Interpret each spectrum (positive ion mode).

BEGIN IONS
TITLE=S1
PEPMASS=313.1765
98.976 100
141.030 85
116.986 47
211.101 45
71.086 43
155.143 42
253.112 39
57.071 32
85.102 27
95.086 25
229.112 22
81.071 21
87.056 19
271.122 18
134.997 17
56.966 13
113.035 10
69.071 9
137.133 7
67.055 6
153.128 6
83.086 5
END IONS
Main product ions: 141.030 C5H5N2O3+, 71.086 C5H11+. C15H25N2O5+; most likely C15H24N2O5 as [M+H]+. No structure assigned. Observed at 14.0 min.

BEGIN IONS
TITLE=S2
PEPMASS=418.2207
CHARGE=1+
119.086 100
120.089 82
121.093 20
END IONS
Small ions: 119.086 C9H11+. Observed at 13.8 min.

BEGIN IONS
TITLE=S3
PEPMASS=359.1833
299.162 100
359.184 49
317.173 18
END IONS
Neutral losses: C2H2O to 317.173, C2H4O2 to 299.162. C19H28NaO5+; most likely C19H28O5 as [M+Na]+. No structure assigned. A better scan would help confirm this. Observed at 13.8 min.

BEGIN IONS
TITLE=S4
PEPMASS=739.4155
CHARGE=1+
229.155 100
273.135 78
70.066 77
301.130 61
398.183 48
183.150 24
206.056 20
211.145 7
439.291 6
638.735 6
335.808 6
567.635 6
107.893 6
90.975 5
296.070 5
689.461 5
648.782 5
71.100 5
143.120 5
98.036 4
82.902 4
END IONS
C37H55N8O8+; most likely C37H54N8O8 as [M+H]+. No structure assigned. Observed at 13.9 min.

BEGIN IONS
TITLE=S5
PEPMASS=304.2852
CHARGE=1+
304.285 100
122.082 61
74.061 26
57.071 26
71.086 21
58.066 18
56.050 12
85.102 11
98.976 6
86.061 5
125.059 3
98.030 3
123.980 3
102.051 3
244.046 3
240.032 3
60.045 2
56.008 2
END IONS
Main product ions: 122.082 C4H12NO3+, 74.061 C3H8NO+, 71.086 C5H11+, 58.066 C3H8N+, 57.071 C4H9+, 56.050 C3H6N+. C17H38NO3+; most likely C17H37NO3 as [M+H]+. No structure assigned. Observed at 13.8 min.
Candidates for C17H37NO3 [M+H]+, with the chance of each: N,N-bis(2-hydroxyethyl)tridecan-1-amine oxide, CCCCCCCCCCCCC[N+]([O-])(CCO)CCO: 0.51; CCCCCCCCCCCC(C)[N+]([O-])(CCO)CCO (in silico): 0.03; not listed: 0.46

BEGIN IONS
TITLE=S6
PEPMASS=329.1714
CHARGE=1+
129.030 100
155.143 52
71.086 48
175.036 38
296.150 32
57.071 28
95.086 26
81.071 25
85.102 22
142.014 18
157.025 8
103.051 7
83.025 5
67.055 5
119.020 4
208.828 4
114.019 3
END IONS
Main product ions: 155.143 C10H19O+, 129.030 C4H5N2O3+, 71.086 C5H11+. Ion formula probably C15H25N2O6+. Observed at 14.0 min.

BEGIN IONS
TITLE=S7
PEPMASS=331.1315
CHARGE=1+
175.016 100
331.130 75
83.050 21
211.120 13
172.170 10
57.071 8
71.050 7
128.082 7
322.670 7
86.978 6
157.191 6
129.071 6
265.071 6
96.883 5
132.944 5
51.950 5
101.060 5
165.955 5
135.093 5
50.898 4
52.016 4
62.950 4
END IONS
Small ions: 172.170 C10H22NO+, 129.071 C10H9+, 128.082 C5H10N3O+, 101.060 C5H9O2+, 71.050 C4H7O+. Observed at 14.1 min.

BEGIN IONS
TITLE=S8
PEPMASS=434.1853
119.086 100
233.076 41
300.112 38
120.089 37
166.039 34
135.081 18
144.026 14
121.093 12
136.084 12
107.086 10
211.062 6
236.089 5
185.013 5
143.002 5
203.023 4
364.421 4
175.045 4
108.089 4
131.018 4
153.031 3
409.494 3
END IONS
Small ions: 135.081 C9H11O+, 119.086 C9H11+, 107.086 C8H11+. Observed at 13.8 min.

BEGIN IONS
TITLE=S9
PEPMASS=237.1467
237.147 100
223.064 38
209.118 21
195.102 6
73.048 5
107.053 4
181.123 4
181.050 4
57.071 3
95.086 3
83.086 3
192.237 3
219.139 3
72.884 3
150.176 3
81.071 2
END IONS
Likely siloxane background ion. A better scan would help confirm this. Observed at 13.9 min.

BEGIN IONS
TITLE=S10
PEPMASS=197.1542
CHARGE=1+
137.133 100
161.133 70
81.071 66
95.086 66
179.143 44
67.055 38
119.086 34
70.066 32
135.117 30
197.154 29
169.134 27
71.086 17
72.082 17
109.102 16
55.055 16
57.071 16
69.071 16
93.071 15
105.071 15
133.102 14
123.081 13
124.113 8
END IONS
Neutral losses: H2O to 179.143, 2 H2O to 161.133, C2H4O2 to 137.133. Small ions: 169.134 C9H17N2O+, 137.133 C10H17+, 135.117 C10H15+, 124.113 C8H14N+, 123.081 C8H11O+, 109.102 C8H13+, 95.086 C7H11+, 93.071 C7H9+. Observed at 14.0 min.

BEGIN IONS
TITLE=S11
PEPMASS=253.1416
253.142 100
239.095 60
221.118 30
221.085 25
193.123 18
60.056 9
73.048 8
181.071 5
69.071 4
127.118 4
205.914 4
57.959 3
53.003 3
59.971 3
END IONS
Ion formula probably C12H22NaO4+. Another ion of the same compound would help confirm this. Observed at 14.1 min.

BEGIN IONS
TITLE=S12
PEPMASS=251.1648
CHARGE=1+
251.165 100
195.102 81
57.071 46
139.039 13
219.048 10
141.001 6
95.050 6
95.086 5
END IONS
Neutral losses: C4H8 to 195.102. [M+H]+ of C15H22O3; best candidate, uncertain: 3,5-Di-Tert-Butyl-4-Hydroxybenzoic Acid, CC(C)(C)c1cc(C(=O)O)cc(C(C)(C)C)c1O. Observed at 14.0 min.
Candidates for C15H22O3 [M+H]+, with the chance of each: 3,5-Di-Tert-Butyl-4-Hydroxybenzoic Acid, CC(C)(C)c1cc(C(=O)O)cc(C(C)(C)C)c1O: 0.69; not listed: 0.31

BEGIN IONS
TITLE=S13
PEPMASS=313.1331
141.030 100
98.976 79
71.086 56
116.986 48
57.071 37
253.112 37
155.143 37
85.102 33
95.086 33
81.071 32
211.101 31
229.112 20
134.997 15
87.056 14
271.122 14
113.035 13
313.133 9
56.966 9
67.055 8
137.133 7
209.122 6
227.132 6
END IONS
Neutral losses: C2H2O to 271.122, C2H4O2 to 253.112. Small ions: 155.143 C10H19O+, 141.030 C5H5N2O3+, 137.133 C10H17+, 113.035 C4H5N2O2+, 95.086 C7H11+, 87.056 C3H7N2O+, 85.102 C6H13+, 81.071 C6H9+. Observed at 14.0 min.

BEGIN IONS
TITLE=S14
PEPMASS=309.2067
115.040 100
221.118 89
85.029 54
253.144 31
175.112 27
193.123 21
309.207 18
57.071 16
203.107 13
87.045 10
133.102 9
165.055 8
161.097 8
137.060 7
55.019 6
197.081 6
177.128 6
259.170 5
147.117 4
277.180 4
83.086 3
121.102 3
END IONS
Neutral losses: C4H8 to 253.144. C18H29O4+; most likely C18H28O4 as [M+H]+. No structure assigned. Observed at 13.9 min.

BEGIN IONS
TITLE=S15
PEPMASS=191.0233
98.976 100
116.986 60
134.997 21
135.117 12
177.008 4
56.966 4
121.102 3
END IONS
Likely calcium adduct ion: CaC5H11O5+. A better scan would help confirm this. Observed at 14.0 min.

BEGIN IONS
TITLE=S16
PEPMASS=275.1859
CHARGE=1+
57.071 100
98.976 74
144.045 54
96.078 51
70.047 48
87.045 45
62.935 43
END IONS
Main product ions: 87.045 C4H7O2+, 57.071 C4H9+. Ion formula probably C14H27O5+. Observed at 13.8 min.

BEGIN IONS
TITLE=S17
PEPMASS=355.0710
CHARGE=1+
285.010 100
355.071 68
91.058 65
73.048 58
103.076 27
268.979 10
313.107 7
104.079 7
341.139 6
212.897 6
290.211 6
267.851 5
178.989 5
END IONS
Likely siloxane background ion. Observed at 13.9 min.

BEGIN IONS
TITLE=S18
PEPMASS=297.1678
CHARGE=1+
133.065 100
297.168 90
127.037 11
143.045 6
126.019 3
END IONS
Ion formula probably C14H26NaO5+. Another ion of the same compound would help confirm this. Observed at 13.8 min.

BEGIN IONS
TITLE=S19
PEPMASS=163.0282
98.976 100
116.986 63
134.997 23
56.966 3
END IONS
Likely inorganic or metal-containing ion. Observed at 13.9 min.

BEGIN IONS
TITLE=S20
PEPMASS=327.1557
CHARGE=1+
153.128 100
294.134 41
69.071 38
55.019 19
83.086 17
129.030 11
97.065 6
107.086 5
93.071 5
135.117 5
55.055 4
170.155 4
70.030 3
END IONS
Ion formula probably C15H23N2O6+. The call may need more than this one scan. Observed at 13.8 min.

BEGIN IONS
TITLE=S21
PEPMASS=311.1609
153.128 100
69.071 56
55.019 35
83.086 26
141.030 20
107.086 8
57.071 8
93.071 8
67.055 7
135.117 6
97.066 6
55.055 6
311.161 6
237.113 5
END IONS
Ion formula probably C15H23N2O5+. The call may need more than this one scan. Observed at 14.1 min.

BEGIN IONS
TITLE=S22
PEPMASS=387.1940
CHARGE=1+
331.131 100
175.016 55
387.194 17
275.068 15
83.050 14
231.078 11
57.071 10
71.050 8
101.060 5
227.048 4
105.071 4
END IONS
Neutral losses: C4H8 to 331.131. Main product ions: 231.078 C12H11N2O3+, 83.050 C5H7O+, 71.050 C4H7O+, 57.071 C4H9+. Ion formula probably C21H27N2O5+. Observed at 14.0 min.

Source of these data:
Organism: Pseudomonas fluorescens
Acquired on: Q Exactive
Preparation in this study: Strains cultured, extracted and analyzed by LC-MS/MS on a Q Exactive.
Strain: FW300-N2E3
Project: Tiny Earth JGI strains Batch 1
